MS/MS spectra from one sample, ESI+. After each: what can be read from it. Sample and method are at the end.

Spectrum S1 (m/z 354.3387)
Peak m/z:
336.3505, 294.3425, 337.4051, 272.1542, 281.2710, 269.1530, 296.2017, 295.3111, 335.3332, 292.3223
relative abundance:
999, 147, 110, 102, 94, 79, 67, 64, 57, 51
Best ion formula, uncertain: C22H44NO2+. Some main peaks are unassigned, so the spectrum may be mixed. It comes off at 1820 s.

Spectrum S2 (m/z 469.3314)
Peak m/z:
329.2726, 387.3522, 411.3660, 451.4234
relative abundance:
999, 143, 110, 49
Best ion formula, uncertain: C28H46NaO4+. This scan alone may not settle the call. Some main peaks are unassigned, so the spectrum may be mixed. It comes off at 1822 s.

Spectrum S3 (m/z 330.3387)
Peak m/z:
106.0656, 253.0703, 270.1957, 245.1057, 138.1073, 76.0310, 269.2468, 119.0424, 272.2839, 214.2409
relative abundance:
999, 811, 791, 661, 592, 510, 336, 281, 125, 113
Best ion formula, uncertain: C20H44NO2+. Some main peaks are unassigned, so the spectrum may be mixed. It comes off at 1824 s.

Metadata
Organism or sample type: Homo sapiens
Mass spectrometer: LTQ Orbitrap Velos
Treatment: viral protein NSP5 plasmid
Time: 48 h
Material: cells
Strain: HEK293T
Dataset: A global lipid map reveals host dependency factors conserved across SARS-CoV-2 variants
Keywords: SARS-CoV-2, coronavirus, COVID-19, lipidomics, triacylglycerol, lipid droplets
